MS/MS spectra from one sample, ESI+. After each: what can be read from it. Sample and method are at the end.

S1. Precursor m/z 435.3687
89.0595 Th, 25; 133.0857 Th, 29; 177.1115 Th, 10; 239.1486 Th, 100 = C10H23O6+ (C14H28 lost); 291.2332 Th, 11; 305.2435 Th, 8; 375.2389 Th, 13; 399.3245 Th, 26; 417.3377 Th, 44; 417.3774 Th, 11
Interpretation: Tentative composition C24H51O6+. Confidence 0.54. RT = 155 s.
Ranked candidates for C24H50O6 [M+H]+: CCCCCCCCCCCCCCOCCOCCOCCOCCOCCO (0.38) | not listed (0.62)

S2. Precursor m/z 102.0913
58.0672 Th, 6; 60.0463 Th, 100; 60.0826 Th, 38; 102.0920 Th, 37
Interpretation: Tentative composition C5H12NO+. RT = 180 s

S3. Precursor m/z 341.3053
83.0839 Th, 10; 123.1189 Th, 14; 152.0645 Th, 20; 245.2254 Th, 18 = C18H29+ (C3H12O3 lost); 263.2340 Th, 25; 281.2473 Th, 100 = C18H33O2+ (C3H8O lost); 299.2583 Th, 29 = C18H35O3+ (C3H6 lost); 301.1416 Th, 14; 323.2192 Th, 10; 341.3034 Th, 88 = C21H41O3+ (precursor)
Interpretation: Tentative composition C21H41O3+. The call may need more than this one scan. Confidence 0.54. RT = 180 s

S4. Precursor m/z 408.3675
89.0606 Th, 16; 133.0856 Th, 19; 151.0960 Th, 5 = C6H15O4+; 177.1113 Th, 6; 195.1220 Th, 100 = C8H19O5+; 391.3417 Th, 46 = C22H47O5+ (NH3 lost); 408.3693 Th, 21 = C22H50NO5+ (precursor)
Interpretation: [M+NH4]+ of C22H46O5; a weak lead is 2-[2-[2-(2-tetradecoxyethoxy)ethoxy]ethoxy]ethanol, CCCCCCCCCCCCCCOCCOCCOCCOCCO or something close to it. Class: Organooxygen compounds. Confidence 0.51. RT = 160 s.
Ranked candidates for C22H46O5 [M+NH4]+: 2-[2-[2-(2-tetradecoxyethoxy)ethoxy]ethoxy]ethanol, CCCCCCCCCCCCCCOCCOCCOCCOCCO (0.51) | not listed (0.49)

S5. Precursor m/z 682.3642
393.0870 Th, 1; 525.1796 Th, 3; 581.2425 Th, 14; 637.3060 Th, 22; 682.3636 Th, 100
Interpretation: Mass differences fit C2H7N to 637.3060. Ranked ion formulas (unconfirmed): C31H56NO15+ 0.59. Assuming C31H56NO15+: assigned ions: 637.3060 C29H49O15+, 581.2425 C25H41O15+, 525.1796 C21H33O15+, 393.0870 C11H21O15+. RT = 160 s

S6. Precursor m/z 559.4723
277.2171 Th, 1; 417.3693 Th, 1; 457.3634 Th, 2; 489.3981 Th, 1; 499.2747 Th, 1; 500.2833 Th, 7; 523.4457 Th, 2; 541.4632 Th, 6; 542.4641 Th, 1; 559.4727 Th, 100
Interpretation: Tentative composition C36H63O4+. RT = 135 s

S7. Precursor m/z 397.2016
119.0855 Th, 100 = C9H11+; 133.0648 Th, 8 = C9H9O+; 135.0799 Th, 8 = C9H11O+; 263.1276 Th, 14 = C15H19O4+ (C9H10O lost); 296.1985 Th, 7; 397.2021 Th, 86 = C24H29O5+ (precursor)
Interpretation: The ion is C24H29O5+. Confidence 0.94. RT = 129 s.
Ranked candidates for C24H30O6 [M+H-H2O]+: Dimethyldibenzylidene sorbitol, Cc1ccc(C2OC3COC(c4ccc(C)c(C)c4)OC3C(C(O)CO)O2)cc1C (0.21) | Cc1ccc(C)c(C2OC3COC(c4cc(C)ccc4C)OC3C(C(O)CO)O2)c1 (0.04) | not listed (0.75)

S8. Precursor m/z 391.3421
89.0597 Th, 16; 133.0851 Th, 20; 149.0233 Th, 88; 167.0330 Th, 15; 177.1131 Th, 8; 195.1230 Th, 100 = C8H19O5+ (C14H28 lost); 251.0494 Th, 12; 307.2645 Th, 7; 309.2083 Th, 9; 331.9585 Th, 5
Interpretation: C22H47O5+; most likely C22H46O5 as [M+H]+. No structure assigned. Class: Organooxygen compounds. Confidence 0.90. RT = 160 s.
Ranked candidates for C22H46O5 [M+H]+: 2-[2-[2-(2-tetradecoxyethoxy)ethoxy]ethoxy]ethanol, CCCCCCCCCCCCCCOCCOCCOCCOCCO (0.38) | CCCCCCCCCCCCC(C)OCCOCCOCCOCCO (in silico) (0.03) | not listed (0.59)

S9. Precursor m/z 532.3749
119.0852 Th, 100 = C9H11+; 120.0885 Th, 42; 133.0641 Th, 16 = C9H9O+; 134.0681 Th, 7; 308.1215 Th, 5 = C10H24NNaO6P+; 397.2028 Th, 4; 398.2046 Th, 12; 412.1847 Th, 8; 473.3008 Th, 32 = C23H47NaO6P+ (C3H9N lost); 532.3746 Th, 49 = C26H56NNaO6P+ (precursor)
Interpretation: Tentative composition C26H56NNaO6P+. Another ion of the same compound would help confirm this. Confidence 0.80. RT = 179 s

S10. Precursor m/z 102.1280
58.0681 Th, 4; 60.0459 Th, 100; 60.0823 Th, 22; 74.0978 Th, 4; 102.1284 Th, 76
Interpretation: Tentative composition C6H16N+. RT = 132 s

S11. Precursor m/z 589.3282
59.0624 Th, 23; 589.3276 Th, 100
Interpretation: Tentative composition C35H45N2O6+. Another ion of the same compound would help confirm this. RT = 135 s

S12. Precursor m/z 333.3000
57.0708 Th, 6; 89.0608 Th, 12; 119.0834 Th, 9; 134.1066 Th, 10; 150.0609 Th, 7; 151.0967 Th, 100 = C6H15O4+ (C13H26 lost); 222.1312 Th, 9; 255.2101 Th, 5; 316.2559 Th, 20
Interpretation: Tentative composition C19H41O4+. A better scan would help confirm this. Confidence 0.71. RT = 137 s.
Ranked candidates for C19H40O4 [M+H]+: 2-[2-(2-tridecoxyethoxy)ethoxy]ethanol, CCCCCCCCCCCCCOCCOCCOCCO (0.24) | 1-[2-[2-(2-pentoxyethoxy)ethoxy]ethoxy]octane, CCCCCCCCOCCOCCOCCOCCCCC (0.04) | 2-[2-(2-tridecan-2-yloxyethoxy)ethoxy]ethanol, CCCCCCCCCCCC(C)OCCOCCOCCO (0.04) | not listed (0.68)

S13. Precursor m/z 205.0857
65.0413 Th, 8; 84.9974 Th, 5; 102.9716 Th, 5; 149.0228 Th, 100 = C8H5O3+ (C4H8 lost); 187.1142 Th, 6; 189.0672 Th, 6
Interpretation: Tentatively Monobutyl phthalate, CCCCOC(=O)c1ccccc1C(=O)O (C12H14O4, [M+H-H2O]+). Class: Benzene and substituted derivatives. A better scan would help confirm this. Confidence 0.53. RT = 137 s.
Ranked candidates for C12H14O4 [M+H-H2O]+: Monobutyl phthalate, CCCCOC(=O)c1ccccc1C(=O)O (0.53) | not listed (0.47)

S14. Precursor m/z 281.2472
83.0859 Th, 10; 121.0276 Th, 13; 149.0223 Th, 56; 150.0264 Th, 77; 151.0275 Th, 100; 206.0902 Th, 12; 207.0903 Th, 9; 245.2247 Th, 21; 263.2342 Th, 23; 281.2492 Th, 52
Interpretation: Mass differences fit 2 H2O to 245.2247. Small ions: 83.0859 C6H11+. RT = 180 s

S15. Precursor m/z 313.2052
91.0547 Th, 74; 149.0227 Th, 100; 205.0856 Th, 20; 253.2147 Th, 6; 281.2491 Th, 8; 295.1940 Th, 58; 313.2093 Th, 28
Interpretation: Mass differences fit H2O to 295.1940. Small ions: 91.0547 C7H7+. Often a marker: 91.0547 (benzyl or tropylium); isomers are possible. RT = 137 s

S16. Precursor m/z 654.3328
337.0251 Th, 5 = C18H10O5P+; 393.0880 Th, 6; 525.1823 Th, 17 = C25H35O8P2+ (C8H19N lost); 581.2448 Th, 45 = C29H43O8P2+ (C4H11N lost); 637.3070 Th, 100 = C33H51O8P2+ (NH3 lost); 654.3336 Th, 14 = C33H54NO8P2+ (precursor)
Interpretation: Tentatively CC(C)(C)c1ccc(OP2(=O)OCC3(CO2)COP(=O)(Oc2ccc(C(C)(C)C)cc2C(C)(C)C)OC3)c(C(C)(C)C)c1 (C33H50O8P2, [M+NH4]+). Confidence 0.63. RT = 156 s.
Ranked candidates for C33H50O8P2 [M+NH4]+: CC(C)(C)c1ccc(OP2(=O)OCC3(CO2)COP(=O)(Oc2ccc(C(C)(C)C)cc2C(C)(C)C)OC3)c(C(C)(C)C)c1 (0.63) | not listed (0.37)

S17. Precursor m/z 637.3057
337.0244 Th, 14; 393.0872 Th, 16 = C15H23O8P2+; 469.1188 Th, 12 = C21H27O8P2+ (C12H24 lost); 525.1812 Th, 37 = C25H35O8P2+ (C8H16 lost); 581.2438 Th, 100 = C29H43O8P2+ (C4H8 lost); 637.3067 Th, 78 = C33H51O8P2+ (precursor)
Interpretation: Tentative composition C33H51O8P2+. Another ion of the same compound would help confirm this. Confidence 0.76. RT = 163 s

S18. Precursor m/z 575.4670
279.2313 Th, 4 = C18H31O2+; 389.3439 Th, 5; 403.3566 Th, 2 = C27H47O2+ (C9H16O3 lost); 461.3580 Th, 2; 463.3405 Th, 2 = C28H47O5+ (C8H16 lost); 515.3373 Th, 3; 521.4362 Th, 3 = C36H57O2+ (3 H2O lost); 539.4468 Th, 5 = C36H59O3+ (2 H2O lost); 557.4575 Th, 23 = C36H61O4+ (H2O lost); 575.4672 Th, 100 = C36H63O5+ (precursor)
Interpretation: Tentative composition C36H63O5+. A better scan would help confirm this. Confidence 0.78. RT = 140 s

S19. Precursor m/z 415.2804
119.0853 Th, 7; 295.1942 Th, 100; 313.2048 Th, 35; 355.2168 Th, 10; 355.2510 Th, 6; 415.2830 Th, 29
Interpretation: Tentative composition C21H44KO5+. Another ion of the same compound would help confirm this. Much of the strong signal is not assigned to this ion. RT = 135 s

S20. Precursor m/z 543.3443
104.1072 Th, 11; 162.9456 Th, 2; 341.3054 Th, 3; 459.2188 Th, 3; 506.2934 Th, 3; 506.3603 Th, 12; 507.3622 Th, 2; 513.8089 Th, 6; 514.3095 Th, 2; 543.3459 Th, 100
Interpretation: Small ions: 104.1072 C5H14NO+. Often a marker: 104.1072 (choline); isomers are possible. RT = 146 s

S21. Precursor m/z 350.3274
89.0602 Th, 24; 133.0852 Th, 7; 151.0957 Th, 100 = C6H15O4+ (C13H29N lost); 333.2999 Th, 24 = C19H41O4+ (NH3 lost); 350.3259 Th, 13 = C19H44NO4+ (precursor)
Interpretation: [M+NH4]+ of C19H40O4; a weak lead is 2-[2-(2-tridecoxyethoxy)ethoxy]ethanol, CCCCCCCCCCCCCOCCOCCOCCO or something close to it. Class: Organooxygen compounds. Confidence 0.51. RT = 137 s.
Ranked candidates for C19H40O4 [M+NH4]+: 2-[2-(2-tridecoxyethoxy)ethoxy]ethanol, CCCCCCCCCCCCCOCCOCCOCCO (0.51) | not listed (0.49)

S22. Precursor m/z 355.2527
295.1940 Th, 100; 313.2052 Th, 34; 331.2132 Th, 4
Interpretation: Mass differences fit C3H6 to 313.2052. Ranked ion formulas (unconfirmed): C18H35N4OS+ 0.12. RT = 134 s

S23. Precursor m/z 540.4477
89.0601 Th, 9; 133.0857 Th, 21; 177.1119 Th, 9; 327.2026 Th, 67 = C14H31O8+; 523.4219 Th, 12 = C28H59O8+ (NH3 lost); 540.4490 Th, 100 = C28H62NO8+ (precursor)
Interpretation: C28H62NO8+; most likely C28H58O8 as [M+NH4]+. No structure assigned. Confidence 0.87. RT = 145 s.
Ranked candidates for C28H58O8 [M+NH4]+: CCCCCCCCCCCCCCOCCOCCOCCOCCOCCOCCOCCO (0.26) | CCCCCCCCCCCCC(C)OCCOCCOCCOCCOCCOCCOCCO (in silico) (0.06) | not listed (0.68)

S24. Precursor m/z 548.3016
119.0854 Th, 57 = C9H11+; 133.0640 Th, 12 = C9H9O+; 263.1277 Th, 17 = C15H19O4+; 307.1172 Th, 5 = C16H19O6+; 397.2008 Th, 14 = C24H29O5+ (C9H13NO lost); 411.1802 Th, 8 = C24H27O6+ (C9H15N lost); 531.2745 Th, 100 = C33H39O6+ (NH3 lost); 548.3076 Th, 20
Interpretation: C33H42NO6+; most likely C33H38O6 as [M+NH4]+. No structure assigned. Confidence 0.90. RT = 133 s

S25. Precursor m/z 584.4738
89.0600 Th, 6 = C4H9O2+; 133.0852 Th, 13 = C6H13O3+; 177.1108 Th, 8 = C8H17O4+; 283.1744 Th, 2 = C12H27O7+; 327.2012 Th, 2 = C14H31O8+; 371.2285 Th, 46 = C16H35O9+; 567.4467 Th, 6 = C30H63O9+ (NH3 lost); 584.4750 Th, 100 = C30H66NO9+ (precursor)
Interpretation: C30H66NO9+; most likely C30H62O9 as [M+NH4]+. No structure assigned. Confidence 0.81. RT = 138 s.
Ranked candidates for C30H62O9 [M+NH4]+: CCCCCCCCCCCCCCOCCOCCOCCOCCOCCOCCOCCOCCO (0.43) | CCCCCCCCCCCCC(C)OCCOCCOCCOCCOCCOCCOCCOCCO (in silico) (0.05) | not listed (0.52)

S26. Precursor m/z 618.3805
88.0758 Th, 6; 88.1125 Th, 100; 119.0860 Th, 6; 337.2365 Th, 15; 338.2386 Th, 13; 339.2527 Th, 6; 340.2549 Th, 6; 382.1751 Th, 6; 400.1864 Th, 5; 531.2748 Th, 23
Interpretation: Small ions: 119.0860 C9H11+, 88.1125 C5H14N+, 88.0758 C4H10NO+. RT = 172 s

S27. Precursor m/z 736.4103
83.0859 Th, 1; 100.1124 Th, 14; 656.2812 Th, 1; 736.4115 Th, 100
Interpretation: Small ions: 100.1124 C6H14N+, 83.0859 C6H11+. Ranked ion formulas (unconfirmed): C35H62NO15+ 0.11. RT = 159 s

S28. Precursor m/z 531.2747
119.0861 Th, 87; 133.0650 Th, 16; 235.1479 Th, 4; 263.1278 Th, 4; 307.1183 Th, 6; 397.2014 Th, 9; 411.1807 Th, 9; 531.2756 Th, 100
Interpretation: Ranked ion formulas (unconfirmed): C33H39O6+ 0.54; C25H43N2O8S+ 0.09. Assuming C33H39O6+: fragments: 411.1807 C24H27O6+, 397.2014 C24H29O5+, 307.1183 C16H19O6+, 263.1278 C15H19O4+, 235.1479 C18H19+, 133.0650 C9H9O+, 119.0861 C9H11+. RT = 157 s

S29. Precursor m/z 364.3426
89.0602 Th, 21; 133.0853 Th, 7; 151.0964 Th, 100 = C6H15O4+; 347.3161 Th, 23 = C20H43O4+ (NH3 lost); 364.3430 Th, 16 = C20H46NO4+ (precursor)
Interpretation: [M+NH4]+ of C20H42O4; probably 2-[2-(2-tetradecoxyethoxy)ethoxy]ethanol, CCCCCCCCCCCCCCOCCOCCOCCO or a near isomer. Class: Organooxygen compounds. Confidence 0.72. RT = 162 s.
Ranked candidates for C20H42O4 [M+NH4]+: 2-[2-(2-tetradecoxyethoxy)ethoxy]ethanol, CCCCCCCCCCCCCCOCCOCCOCCO (0.72) | not listed (0.28)

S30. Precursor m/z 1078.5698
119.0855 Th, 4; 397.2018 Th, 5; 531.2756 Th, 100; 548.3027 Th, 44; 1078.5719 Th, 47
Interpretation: Tentative composition C66H80NO12+. Another ion of the same compound would help confirm this. Much of the strong signal is not assigned to this ion. RT = 131 s

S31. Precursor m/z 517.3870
219.1351 Th, 2 = C12H20NaO2+; 237.1466 Th, 17 = C12H22NaO3+; 239.1609 Th, 7 = C12H24NaO3+; 301.2152 Th, 3; 303.2309 Th, 3 = C20H31O2+; 321.2404 Th, 4; 458.2719 Th, 2; 461.1927 Th, 2; 515.7211 Th, 2; 517.3872 Th, 100 = C30H54NaO5+ (precursor)
Interpretation: Tentative composition C30H54NaO5+. Confidence 0.57. RT = 140 s

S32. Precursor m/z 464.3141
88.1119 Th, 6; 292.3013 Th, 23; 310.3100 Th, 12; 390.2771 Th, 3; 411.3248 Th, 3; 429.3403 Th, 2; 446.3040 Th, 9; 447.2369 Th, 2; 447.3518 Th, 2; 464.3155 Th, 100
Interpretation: The ion is C23H47NO6P+. A better scan would help confirm this. RT = 129 s

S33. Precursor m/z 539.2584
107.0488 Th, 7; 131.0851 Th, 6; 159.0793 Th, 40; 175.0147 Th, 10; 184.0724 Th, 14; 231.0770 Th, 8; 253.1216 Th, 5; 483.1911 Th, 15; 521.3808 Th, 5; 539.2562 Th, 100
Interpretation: Small ions: 131.0851 C10H11+. RT = 175 s

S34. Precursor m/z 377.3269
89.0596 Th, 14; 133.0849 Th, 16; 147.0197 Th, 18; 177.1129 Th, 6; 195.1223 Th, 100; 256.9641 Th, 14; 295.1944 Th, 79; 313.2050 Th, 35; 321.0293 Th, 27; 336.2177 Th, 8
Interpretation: Tentative composition C21H45O5+. A better scan would help confirm this. RT = 132 s

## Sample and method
Run type: pooled QC
Study: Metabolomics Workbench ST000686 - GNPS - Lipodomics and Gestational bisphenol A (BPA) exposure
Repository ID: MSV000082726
